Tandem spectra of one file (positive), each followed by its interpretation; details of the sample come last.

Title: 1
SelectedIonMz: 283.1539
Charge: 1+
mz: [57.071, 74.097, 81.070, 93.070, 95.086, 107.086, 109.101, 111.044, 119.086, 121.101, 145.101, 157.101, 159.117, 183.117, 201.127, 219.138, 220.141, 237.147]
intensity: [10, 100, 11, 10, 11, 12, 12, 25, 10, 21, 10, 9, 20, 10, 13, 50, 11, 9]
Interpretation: Ion C15H23O5+, likely [M+H]+ of C15H22O5; structure open. Observed at 4.2 min.
Peaks:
- m/z 57.071 C4H9+
- m/z 81.070 C6H9+
- m/z 93.070 C7H9+
- m/z 95.086 C7H11+
- m/z 107.086 C8H11+
- m/z 109.101 C8H13+
- m/z 111.044 C6H7O2+
- m/z 119.086 C9H11+
- m/z 157.101 C12H13+
- m/z 183.117 C14H15+
- m/z 201.127 C14H17O+
- m/z 219.138 C14H19O2+

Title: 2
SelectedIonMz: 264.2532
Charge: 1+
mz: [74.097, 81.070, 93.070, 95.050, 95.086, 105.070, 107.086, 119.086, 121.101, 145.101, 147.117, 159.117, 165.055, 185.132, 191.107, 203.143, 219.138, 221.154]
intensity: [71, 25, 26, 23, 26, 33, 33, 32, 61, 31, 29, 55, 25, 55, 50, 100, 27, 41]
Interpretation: Fragments with one fitting formula: 74.097 C4H12N+. Formula: undetermined. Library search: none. Observed at 4.4 min.

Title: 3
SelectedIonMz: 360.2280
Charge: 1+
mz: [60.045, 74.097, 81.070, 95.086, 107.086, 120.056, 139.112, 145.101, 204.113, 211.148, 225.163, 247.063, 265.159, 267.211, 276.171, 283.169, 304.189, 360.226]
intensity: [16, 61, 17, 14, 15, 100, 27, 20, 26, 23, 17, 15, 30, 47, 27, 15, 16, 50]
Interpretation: Fragments with one fitting formula: 139.112 C9H15O+, 120.056 C6H6N3+, 107.086 C8H11+, 95.086 C7H11+, 81.070 C6H9+. Formula: undetermined. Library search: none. Observed at 4.2 min.

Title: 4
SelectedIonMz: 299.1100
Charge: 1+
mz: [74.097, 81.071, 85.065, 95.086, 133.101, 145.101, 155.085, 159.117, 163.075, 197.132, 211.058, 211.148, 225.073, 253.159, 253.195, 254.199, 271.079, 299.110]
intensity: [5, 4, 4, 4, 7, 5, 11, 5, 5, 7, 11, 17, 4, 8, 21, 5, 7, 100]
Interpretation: Ion formula probably C12H20NaO7+. The call may need more than this one scan. Observed at 4.5 min.
Peaks:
- m/z 81.071 C6H9+
- m/z 85.065 C5H9O+
- m/z 95.086 C7H11+
- m/z 155.085 C12H11+
- m/z 163.075 C10H11O2+
- m/z 211.058 C8H12NaO5+
- m/z 225.073 C9H14NaO5+
- m/z 271.079 C10H16NaO7+
- m/z 299.110 precursor
Ranked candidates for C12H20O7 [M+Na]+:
- 3R-[3R-(3R-Hydroxybutyryloxy)-butyryloxy)buteric acid, CC(O)CC(=O)OC(C)CC(=O)OC(C)CC(=O)O: 0.35
- other: 0.65

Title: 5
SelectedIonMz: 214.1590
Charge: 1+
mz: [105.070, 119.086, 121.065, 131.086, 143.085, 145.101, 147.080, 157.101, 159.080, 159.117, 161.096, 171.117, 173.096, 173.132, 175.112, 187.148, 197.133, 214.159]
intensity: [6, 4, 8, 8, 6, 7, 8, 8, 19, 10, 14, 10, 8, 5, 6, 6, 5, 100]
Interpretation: Ion formula probably C15H20N+. Observed at 4.2 min.
Peaks:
- m/z 105.070 C8H9+
- m/z 119.086 C9H11+
- m/z 143.085 C11H11+
- m/z 157.101 C12H13+
- m/z 171.117 C13H15+
- m/z 173.132 C13H17+
- m/z 187.148 C14H19+
- m/z 197.133 C15H17+
- m/z 214.159 precursor

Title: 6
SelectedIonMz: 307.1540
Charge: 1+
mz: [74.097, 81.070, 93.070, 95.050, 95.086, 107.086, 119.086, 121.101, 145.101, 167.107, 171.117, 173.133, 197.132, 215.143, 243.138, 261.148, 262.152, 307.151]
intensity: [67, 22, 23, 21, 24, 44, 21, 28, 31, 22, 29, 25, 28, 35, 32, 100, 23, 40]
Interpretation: Ion C17H23O5+, likely [M+H]+ of C17H22O5; structure open. Observed at 4.3 min.
Peaks:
- m/z 81.070 C6H9+
- m/z 93.070 C7H9+
- m/z 95.050 C6H7O+
- m/z 95.086 C7H11+
- m/z 107.086 C8H11+
- m/z 119.086 C9H11+
- m/z 167.107 C10H15O2+
- m/z 171.117 C13H15+
- m/z 173.133 C13H17+
- m/z 197.132 C15H17+
- m/z 215.143 C15H19O+
- m/z 243.138 C16H19O2+
- m/z 261.148 C16H21O3+
- m/z 307.151 precursor
Ranked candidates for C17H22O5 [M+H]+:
- Tenulin, CC1CC2OC(=O)C3(C)C2C(OC3(C)O)C2(C)C(=O)C=CC12: 0.19
- CC1CCC23C4C(=O)OC2(C1)OC1OC(=O)C4C1(C)C3(C)C: 0.07
- CC(C)(C)C1C2OC(=O)C1C1(C)CC3OC34C(=O)OC2C14C: 0.06
- other: 0.68

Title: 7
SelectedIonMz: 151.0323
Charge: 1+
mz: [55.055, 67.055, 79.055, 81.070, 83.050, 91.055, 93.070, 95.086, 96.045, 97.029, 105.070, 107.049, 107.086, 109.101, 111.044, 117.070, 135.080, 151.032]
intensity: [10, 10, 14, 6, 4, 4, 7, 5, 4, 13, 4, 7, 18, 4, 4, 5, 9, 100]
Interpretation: Ion formula C7H7N2S+; adduct and structure open. Possibly formed in the source. Observed at 4.7 min.

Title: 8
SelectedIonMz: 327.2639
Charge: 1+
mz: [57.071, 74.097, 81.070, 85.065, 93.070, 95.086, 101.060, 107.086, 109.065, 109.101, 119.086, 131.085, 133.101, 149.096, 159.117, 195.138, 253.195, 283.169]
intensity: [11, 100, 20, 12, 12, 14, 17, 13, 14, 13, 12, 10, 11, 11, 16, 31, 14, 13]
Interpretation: Fragments with one fitting formula: 149.096 C10H13O+, 119.086 C9H11+, 109.101 C8H13+, 109.065 C7H9O+, 107.086 C8H11+, 101.060 C5H9O2+, 95.086 C7H11+, 93.070 C7H9+, 85.065 C5H9O+, 81.070 C6H9+, 74.097 C4H12N+. Formula: undetermined. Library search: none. Observed at 4.6 min.

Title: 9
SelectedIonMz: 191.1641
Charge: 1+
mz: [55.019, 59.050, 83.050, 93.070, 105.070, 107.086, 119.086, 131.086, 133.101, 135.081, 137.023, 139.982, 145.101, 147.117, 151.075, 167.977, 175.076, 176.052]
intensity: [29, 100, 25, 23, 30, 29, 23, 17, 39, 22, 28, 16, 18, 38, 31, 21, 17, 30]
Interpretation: Ion C10H23O3+, likely [M+H]+ of C10H22O3; structure open. Observed at 4.3 min.

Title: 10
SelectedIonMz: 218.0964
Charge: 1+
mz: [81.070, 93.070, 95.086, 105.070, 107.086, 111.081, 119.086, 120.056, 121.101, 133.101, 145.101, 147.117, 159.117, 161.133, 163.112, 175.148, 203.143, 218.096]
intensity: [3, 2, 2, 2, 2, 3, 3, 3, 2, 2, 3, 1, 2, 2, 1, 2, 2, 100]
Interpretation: Fragments with one fitting formula: 111.081 C7H11O+, 107.086 C8H11+, 95.086 C7H11+, 93.070 C7H9+, 81.070 C6H9+. Formula: undetermined. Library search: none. Observed at 4.5 min.

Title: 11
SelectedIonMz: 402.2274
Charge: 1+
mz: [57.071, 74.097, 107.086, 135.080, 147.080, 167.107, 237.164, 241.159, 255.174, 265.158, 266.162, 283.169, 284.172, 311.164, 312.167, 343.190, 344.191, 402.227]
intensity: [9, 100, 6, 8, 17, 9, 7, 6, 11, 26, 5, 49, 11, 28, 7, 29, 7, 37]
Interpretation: Ion formula probably C23H32NO5+. Observed at 4.4 min.
Peaks:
- m/z 57.071 C4H9+
- m/z 74.097 C4H12N+
- m/z 107.086 C8H11+
- m/z 135.080 C9H11O+
- m/z 147.080 C10H11O+
- m/z 167.107 C10H15O2+
- m/z 237.164 C18H21+
- m/z 241.159 C17H21O+
- m/z 255.174 C18H23O+
- m/z 265.158 C19H21O+
- m/z 283.169 C19H23O2+
- m/z 311.164 C20H23O3+
- m/z 343.190 C21H27O4+
- m/z 402.227 precursor

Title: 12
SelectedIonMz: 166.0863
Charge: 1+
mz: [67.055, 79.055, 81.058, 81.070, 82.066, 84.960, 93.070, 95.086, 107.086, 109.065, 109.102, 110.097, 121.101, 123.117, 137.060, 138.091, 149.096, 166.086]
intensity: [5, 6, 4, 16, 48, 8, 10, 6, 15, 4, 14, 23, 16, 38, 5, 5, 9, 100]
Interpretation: Ion C9H12NO2+, likely [M+H]+ of C9H11NO2; structure open. Observed at 4.4 min.
Peaks:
- m/z 67.055 C5H7+
- m/z 79.055 C6H7+
- m/z 81.070 C6H9+
- m/z 82.066 C5H8N+
- m/z 93.070 C7H9+
- m/z 95.086 C7H11+
- m/z 107.086 C8H11+
- m/z 109.065 C7H9O+
- m/z 110.097 C7H12N+
- m/z 137.060 C8H9O2+
- m/z 138.091 C8H12NO+
- m/z 166.086 precursor

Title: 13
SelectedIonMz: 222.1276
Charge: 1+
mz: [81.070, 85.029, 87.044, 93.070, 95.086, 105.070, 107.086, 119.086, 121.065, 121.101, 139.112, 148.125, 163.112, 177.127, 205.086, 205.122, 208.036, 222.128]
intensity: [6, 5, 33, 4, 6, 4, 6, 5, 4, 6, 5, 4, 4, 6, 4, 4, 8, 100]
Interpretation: Ion formula probably C16H16N+. A better scan would help confirm this. Observed at 4.7 min.

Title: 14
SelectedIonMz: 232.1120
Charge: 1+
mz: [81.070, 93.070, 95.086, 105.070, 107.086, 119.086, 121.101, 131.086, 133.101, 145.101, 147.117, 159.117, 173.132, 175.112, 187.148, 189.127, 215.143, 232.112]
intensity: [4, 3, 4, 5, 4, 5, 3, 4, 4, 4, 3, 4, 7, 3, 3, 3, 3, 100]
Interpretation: Fragments with one fitting formula: 107.086 C8H11+, 95.086 C7H11+, 93.070 C7H9+, 81.070 C6H9+. Formula: undetermined. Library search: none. Observed at 4.2 min.

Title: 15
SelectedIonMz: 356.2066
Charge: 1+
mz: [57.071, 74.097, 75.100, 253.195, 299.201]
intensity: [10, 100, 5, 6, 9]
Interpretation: Ion formula probably C18H30NO6+. Observed at 4.4 min.
Peaks:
- m/z 57.071 C4H9+
- m/z 74.097 C4H12N+

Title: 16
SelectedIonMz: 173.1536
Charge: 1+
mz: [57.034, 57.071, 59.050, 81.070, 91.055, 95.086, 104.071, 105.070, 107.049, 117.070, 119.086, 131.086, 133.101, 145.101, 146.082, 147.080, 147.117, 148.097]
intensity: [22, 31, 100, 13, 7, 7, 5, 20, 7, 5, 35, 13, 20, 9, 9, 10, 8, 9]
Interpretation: Ion C10H21O2+, likely [M+H]+ of C10H20O2; structure open. Observed at 4.4 min.
Peaks:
- m/z 57.034 C3H5O+
- m/z 57.071 C4H9+
- m/z 59.050 C3H7O+
- m/z 81.070 C6H9+
- m/z 95.086 C7H11+
Ranked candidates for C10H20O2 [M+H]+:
- Heptanal propyleneglycol acetal, CCCCCCC1OCC(C)O1: 0.17
- 2,4-dimethyl-2-pentyl-1,3-dioxolane, CCCCCC1(C)OCC(C)O1: 0.05
- other: 0.78

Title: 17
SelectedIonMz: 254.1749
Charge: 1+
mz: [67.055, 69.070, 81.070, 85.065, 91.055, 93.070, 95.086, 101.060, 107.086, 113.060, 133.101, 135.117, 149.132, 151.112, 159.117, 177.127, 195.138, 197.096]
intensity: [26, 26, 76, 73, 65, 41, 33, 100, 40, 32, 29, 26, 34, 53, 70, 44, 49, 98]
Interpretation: Ion formula probably C14H24NO3+. Observed at 4.6 min.
Peaks:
- m/z 67.055 C5H7+
- m/z 69.070 C5H9+
- m/z 81.070 C6H9+
- m/z 85.065 C5H9O+
- m/z 91.055 C7H7+
- m/z 93.070 C7H9+
- m/z 95.086 C7H11+
- m/z 101.060 C5H9O2+
- m/z 107.086 C8H11+
- m/z 113.060 C6H9O2+
- m/z 135.117 C10H15+
- m/z 149.132 C11H17+
- m/z 151.112 C10H15O+
- m/z 177.127 C12H17O+
- m/z 195.138 C12H19O2+

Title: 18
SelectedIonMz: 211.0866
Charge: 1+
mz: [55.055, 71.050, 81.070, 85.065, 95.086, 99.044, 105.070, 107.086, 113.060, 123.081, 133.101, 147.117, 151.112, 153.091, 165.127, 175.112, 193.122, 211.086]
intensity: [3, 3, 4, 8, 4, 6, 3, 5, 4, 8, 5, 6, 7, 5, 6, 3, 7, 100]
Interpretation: Ion formula probably C13H11N2O+. Observed at 4.7 min.

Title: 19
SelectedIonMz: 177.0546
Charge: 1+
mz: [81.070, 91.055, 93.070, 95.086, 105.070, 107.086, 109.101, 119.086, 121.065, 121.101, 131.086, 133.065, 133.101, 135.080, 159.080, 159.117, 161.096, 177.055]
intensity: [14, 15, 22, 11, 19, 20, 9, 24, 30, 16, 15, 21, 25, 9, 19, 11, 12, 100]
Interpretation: Ion formula C10H9O3+; adduct and structure open. Observed at 4.3 min.

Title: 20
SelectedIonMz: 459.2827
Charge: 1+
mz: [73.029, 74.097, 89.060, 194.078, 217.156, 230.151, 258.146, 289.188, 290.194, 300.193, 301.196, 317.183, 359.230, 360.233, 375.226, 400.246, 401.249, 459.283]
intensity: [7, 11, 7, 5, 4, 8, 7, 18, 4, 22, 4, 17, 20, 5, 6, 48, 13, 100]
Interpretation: Ion C24H40N2NaO5+, likely [M+Na]+ of C24H40N2O5; structure open. Observed at 4.6 min.
Peaks:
- m/z 73.029 C3H5O2+
- m/z 74.097 C4H12N+
- m/z 194.078 C8H13NNaO3+
- m/z 217.156 C13H22NaO+
- m/z 230.151 C13H21NNaO+
- m/z 258.146 C14H21NNaO2+
- m/z 289.188 C15H26N2NaO2+
- m/z 300.193 C17H27NNaO2+
- m/z 317.183 C16H26N2NaO3+
- m/z 359.230 C19H32N2NaO3+
- m/z 375.226 C19H32N2NaO4+
- m/z 400.246 C22H35NNaO4+
- m/z 459.283 precursor

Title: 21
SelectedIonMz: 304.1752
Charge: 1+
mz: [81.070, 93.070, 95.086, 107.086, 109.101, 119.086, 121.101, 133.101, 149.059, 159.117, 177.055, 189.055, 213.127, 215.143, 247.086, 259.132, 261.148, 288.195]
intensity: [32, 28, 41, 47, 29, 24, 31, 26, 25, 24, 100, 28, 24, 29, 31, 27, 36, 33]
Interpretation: Fragments with one fitting formula: 119.086 C9H11+, 109.101 C8H13+, 107.086 C8H11+, 95.086 C7H11+, 93.070 C7H9+, 81.070 C6H9+. Formula: undetermined. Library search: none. Observed at 4.6 min.

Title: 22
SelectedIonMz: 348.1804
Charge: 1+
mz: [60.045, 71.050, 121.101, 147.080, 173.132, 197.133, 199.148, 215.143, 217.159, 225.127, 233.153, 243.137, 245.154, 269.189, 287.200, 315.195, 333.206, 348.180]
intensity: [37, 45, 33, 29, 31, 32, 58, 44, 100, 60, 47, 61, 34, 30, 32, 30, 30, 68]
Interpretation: Ion C19H26NO5+, likely [M+H]+ of C19H25NO5; structure open. Observed at 4.2 min.
Peaks:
- m/z 60.045 C2H6NO+
- m/z 71.050 C4H7O+
- m/z 147.080 C10H11O+
- m/z 173.132 C13H17+
- m/z 197.133 C15H17+
- m/z 199.148 C15H19+
- m/z 215.143 C15H19O+
- m/z 217.159 C15H21O+
- m/z 225.127 C16H17O+
- m/z 233.153 C15H21O2+
- m/z 243.137 C16H19O2+
- m/z 245.154 C16H21O2+
- m/z 348.180 precursor

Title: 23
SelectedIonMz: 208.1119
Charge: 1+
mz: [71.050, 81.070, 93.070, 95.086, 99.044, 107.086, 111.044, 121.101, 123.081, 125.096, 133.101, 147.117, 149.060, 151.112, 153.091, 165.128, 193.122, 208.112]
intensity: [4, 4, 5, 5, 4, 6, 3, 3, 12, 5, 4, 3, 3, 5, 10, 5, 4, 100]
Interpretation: Fragments with one fitting formula: 93.070 C7H9+, 81.070 C6H9+, 71.050 C4H7O+. Formula: undetermined. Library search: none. Observed at 4.6 min.

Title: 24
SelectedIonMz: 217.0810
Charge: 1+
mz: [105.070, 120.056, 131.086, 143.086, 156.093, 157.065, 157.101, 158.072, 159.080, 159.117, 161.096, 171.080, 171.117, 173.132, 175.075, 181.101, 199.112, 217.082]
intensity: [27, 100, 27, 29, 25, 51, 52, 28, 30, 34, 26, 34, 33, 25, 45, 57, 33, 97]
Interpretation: Fragments with one fitting formula: 157.101 C12H13+, 143.086 C11H11+, 120.056 C6H6N3+, 105.070 C8H9+. Formula: undetermined. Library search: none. Observed at 4.6 min.

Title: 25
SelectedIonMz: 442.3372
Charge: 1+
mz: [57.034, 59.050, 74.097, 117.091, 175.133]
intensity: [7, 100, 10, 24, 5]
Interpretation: Likely PPG (7), CC(O)COC(C)COC(C)COC(C)COC(C)COC(C)COC(C)CO (C21H44O8, [M+NH4]+). Class: Organooxygen compounds. Observed at 4.7 min.
Peaks:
- m/z 57.034 C3H5O+
- m/z 59.050 C3H7O+
- m/z 117.091 C6H13O2+
- m/z 175.133 C9H19O3+
Ranked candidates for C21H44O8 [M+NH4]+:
- PPG (7), CC(O)COC(C)COC(C)COC(C)COC(C)COC(C)COC(C)CO: 0.84
- CC(O)COCC(C)OCC(C)OCC(C)OCC(C)OCC(C)OCC(C)O: 0.03
- other: 0.13

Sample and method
Source given for the study: environmental samples
MS platform: Q Exactive HF
Preparation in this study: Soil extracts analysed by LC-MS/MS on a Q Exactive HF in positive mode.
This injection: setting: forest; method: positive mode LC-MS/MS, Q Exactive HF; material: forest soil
Dataset: Tuebingen Forest Soil Meta-Metabolome
Keywords: Soil, Meta-Metabolome
